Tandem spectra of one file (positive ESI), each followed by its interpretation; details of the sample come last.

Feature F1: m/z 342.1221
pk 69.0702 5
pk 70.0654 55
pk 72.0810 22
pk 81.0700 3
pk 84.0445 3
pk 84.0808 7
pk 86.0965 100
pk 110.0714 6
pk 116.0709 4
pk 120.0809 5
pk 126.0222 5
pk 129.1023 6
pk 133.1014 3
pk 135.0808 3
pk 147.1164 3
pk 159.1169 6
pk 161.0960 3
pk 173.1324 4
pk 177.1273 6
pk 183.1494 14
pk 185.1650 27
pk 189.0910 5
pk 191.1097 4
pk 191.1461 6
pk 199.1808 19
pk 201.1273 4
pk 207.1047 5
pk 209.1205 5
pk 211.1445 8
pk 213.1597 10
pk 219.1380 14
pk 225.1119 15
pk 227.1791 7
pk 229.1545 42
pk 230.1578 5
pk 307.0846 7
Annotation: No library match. No formula scored well. Fragments with one fitting formula: 159.1169 C12H15+, 86.0965 C5H12N+, 84.0808 C5H10N+, 72.0810 C4H10N+, 70.0654 C4H8N+. Commonly read as 86.0965 (leucine or isoleucine immonium), 70.0654 (proline immonium), though other structures fit. Observed at 2.3 min.

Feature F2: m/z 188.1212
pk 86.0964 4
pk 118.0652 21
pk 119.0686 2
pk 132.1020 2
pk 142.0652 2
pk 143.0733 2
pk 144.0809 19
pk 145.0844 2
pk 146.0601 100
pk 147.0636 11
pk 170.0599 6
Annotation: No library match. No formula scored well. Observed at 1.0 min.

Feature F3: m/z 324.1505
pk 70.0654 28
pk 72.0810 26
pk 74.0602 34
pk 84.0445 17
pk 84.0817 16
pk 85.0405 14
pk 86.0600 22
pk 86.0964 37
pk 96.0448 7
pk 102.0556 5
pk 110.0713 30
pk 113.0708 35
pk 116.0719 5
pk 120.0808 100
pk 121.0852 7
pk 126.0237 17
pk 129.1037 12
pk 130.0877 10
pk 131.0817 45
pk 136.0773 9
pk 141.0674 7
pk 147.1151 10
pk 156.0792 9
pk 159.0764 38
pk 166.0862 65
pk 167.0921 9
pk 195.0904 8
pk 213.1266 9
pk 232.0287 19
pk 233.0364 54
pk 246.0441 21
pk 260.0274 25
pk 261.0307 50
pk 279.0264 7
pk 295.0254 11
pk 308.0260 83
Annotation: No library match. No formula scored well. Fragments with one fitting formula: 120.0808 C8H10N+, 113.0708 C5H9N2O+, 86.0964 C5H12N+, 86.0600 C4H8NO+, 85.0405 C3H5N2O+, 84.0817 C5H10N+, 84.0445 C4H6NO+, 74.0602 C3H8NO+, 72.0810 C4H10N+, 70.0654 C4H8N+. Commonly read as 120.0808 (phenylalanine immonium), 86.0964 (leucine or isoleucine immonium), 84.0817 (lysine or pipecolate immonium), though other structures fit. Observed at 1.4 min.

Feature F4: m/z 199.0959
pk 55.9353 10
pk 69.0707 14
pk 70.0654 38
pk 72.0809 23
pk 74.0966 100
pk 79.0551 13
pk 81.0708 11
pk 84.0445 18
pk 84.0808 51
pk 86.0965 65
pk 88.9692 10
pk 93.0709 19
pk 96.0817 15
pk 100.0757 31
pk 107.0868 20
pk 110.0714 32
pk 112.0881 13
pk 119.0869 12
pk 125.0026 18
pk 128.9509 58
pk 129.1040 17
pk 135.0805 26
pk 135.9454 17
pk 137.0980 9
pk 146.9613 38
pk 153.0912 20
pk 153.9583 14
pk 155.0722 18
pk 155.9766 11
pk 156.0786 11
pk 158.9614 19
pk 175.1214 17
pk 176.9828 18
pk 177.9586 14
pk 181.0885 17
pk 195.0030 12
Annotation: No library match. No formula scored well. Losses from the precursor: CH2O2 to 153.0912, CH2O2 + H2O to 135.0805. Fragments with one fitting formula: 107.0868 C8H11+, 96.0817 C6H10N+, 93.0709 C7H9+, 81.0708 C6H9+, 79.0551 C6H7+, 70.0654 C4H8N+, 69.0707 C5H9+. Commonly read as 70.0654 (proline immonium), though other structures fit. Observed at 1.1 min.

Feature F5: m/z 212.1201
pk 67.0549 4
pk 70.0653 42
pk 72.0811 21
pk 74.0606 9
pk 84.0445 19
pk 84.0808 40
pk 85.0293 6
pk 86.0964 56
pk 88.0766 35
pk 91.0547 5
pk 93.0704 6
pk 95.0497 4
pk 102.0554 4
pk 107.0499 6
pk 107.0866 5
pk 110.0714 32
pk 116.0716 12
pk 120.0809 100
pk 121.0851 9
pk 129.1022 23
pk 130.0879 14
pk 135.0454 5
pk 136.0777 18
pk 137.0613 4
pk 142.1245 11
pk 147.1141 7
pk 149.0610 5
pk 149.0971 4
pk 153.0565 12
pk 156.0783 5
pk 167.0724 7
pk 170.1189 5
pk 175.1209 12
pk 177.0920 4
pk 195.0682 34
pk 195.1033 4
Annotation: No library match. No formula scored well. Fragments with one fitting formula: 120.0809 C8H10N+, 107.0866 C8H11+, 93.0704 C7H9+, 91.0547 C7H7+, 86.0964 C5H12N+, 84.0808 C5H10N+, 72.0811 C4H10N+, 70.0653 C4H8N+. Commonly read as 120.0809 (phenylalanine immonium), 86.0964 (leucine or isoleucine immonium), 84.0808 (lysine or pipecolate immonium), though other structures fit. Observed at 1.1 min.

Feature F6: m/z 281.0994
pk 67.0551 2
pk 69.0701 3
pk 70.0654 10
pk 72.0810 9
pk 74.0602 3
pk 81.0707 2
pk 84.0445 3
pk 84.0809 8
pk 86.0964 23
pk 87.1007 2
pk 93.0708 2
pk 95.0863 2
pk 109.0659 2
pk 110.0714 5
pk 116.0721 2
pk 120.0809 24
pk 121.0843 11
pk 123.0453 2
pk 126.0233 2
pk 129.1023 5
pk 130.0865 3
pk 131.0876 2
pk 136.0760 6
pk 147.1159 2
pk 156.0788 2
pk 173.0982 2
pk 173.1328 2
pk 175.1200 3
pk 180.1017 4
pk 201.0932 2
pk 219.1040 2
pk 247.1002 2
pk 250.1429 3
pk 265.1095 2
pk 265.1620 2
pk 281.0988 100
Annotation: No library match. No formula scored well. Fragments with one fitting formula: 123.0453 C7H7O2+, 120.0809 C8H10N+, 109.0659 C7H9O+, 95.0863 C7H11+, 93.0708 C7H9+, 86.0964 C5H12N+, 84.0809 C5H10N+, 84.0445 C4H6NO+, 81.0707 C6H9+, 74.0602 C3H8NO+, 72.0810 C4H10N+, 70.0654 C4H8N+, 69.0701 C5H9+, 67.0551 C5H7+. Commonly read as 120.0809 (phenylalanine immonium), 86.0964 (leucine or isoleucine immonium), 84.0809 (lysine or pipecolate immonium), though other structures fit. Observed at 2.1 min.

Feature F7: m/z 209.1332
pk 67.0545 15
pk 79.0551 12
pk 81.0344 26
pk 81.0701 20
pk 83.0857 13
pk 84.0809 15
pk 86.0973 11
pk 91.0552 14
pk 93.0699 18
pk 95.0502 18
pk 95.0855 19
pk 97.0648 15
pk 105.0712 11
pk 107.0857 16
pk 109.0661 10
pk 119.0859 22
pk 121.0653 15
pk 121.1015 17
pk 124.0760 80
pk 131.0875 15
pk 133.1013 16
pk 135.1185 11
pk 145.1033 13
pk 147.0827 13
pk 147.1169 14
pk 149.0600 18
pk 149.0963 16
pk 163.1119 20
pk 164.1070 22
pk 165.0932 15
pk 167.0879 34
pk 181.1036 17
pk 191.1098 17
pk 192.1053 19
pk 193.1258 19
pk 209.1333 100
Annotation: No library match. No formula scored well. Losses from the precursor: C6H6 to 131.0875. Fragments with one fitting formula: 105.0712 C8H9+, 91.0552 C7H7+, 86.0973 C5H12N+, 79.0551 C6H7+. Commonly read as 91.0552 (benzyl or tropylium), though other structures fit. Observed at 2.5 min.

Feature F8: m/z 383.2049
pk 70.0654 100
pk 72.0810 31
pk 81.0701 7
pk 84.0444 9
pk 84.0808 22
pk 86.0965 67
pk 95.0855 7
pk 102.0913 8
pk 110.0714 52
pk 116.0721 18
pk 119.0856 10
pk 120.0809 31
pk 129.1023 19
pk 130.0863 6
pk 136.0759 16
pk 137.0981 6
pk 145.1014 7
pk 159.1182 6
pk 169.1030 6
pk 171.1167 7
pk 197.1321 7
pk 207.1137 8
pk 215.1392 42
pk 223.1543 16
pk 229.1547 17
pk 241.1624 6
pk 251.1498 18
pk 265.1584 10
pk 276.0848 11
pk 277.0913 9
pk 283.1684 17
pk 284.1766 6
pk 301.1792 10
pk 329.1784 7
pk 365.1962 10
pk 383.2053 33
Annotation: Best ion formula, uncertain: C16H27N6O5+. Observed at 2.2 min.
Peak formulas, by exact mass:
- m/z 70.0654 C4H8N+
- m/z 72.0810 C4H10N+
- m/z 81.0701 C6H9+
- m/z 84.0444 C4H6NO+
- m/z 84.0808 C5H10N+
- m/z 86.0965 C5H12N+
- m/z 95.0855 C7H11+
- m/z 102.0913 C5H12NO+
- m/z 110.0714 C5H8N3+
- m/z 119.0856 C9H11+
- m/z 120.0809 C8H10N+
- m/z 129.1023 C6H13N2O+
- m/z 130.0863 C6H12NO2+
- m/z 136.0759 C8H10NO+
- m/z 145.1014 C11H13+
- m/z 207.1137 C11H15N2O2+
- m/z 215.1392 C10H19N2O3+
- m/z 229.1547 C11H21N2O3+
- m/z 241.1624 C6H21N6O4+
- m/z 251.1498 C12H19N4O2+
- m/z 283.1684 C15H19N6+
- m/z 301.1792 C15H21N6O+
- m/z 365.1962 C16H25N6O4+
- m/z 383.2053 precursor

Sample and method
Source: Mus musculus
Instrument: Q-Exactive
Preparation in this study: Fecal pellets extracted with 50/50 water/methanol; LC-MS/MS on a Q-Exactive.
Time: collection 5
Extract: 50/50 water/methanol
Dose: 4 weeks
Material: feces
Treatment: intermittent hypoxia (IHH)
Medium: high-fat diet
Setting: In chamber
Latitude and longitude as deposited: 32.84 N, 117.26 W
Genotype: LDLR knockout
Cage: 9
Title: Mouse Fecal Metabolites
Tags: Mouse, Fecal, Feces
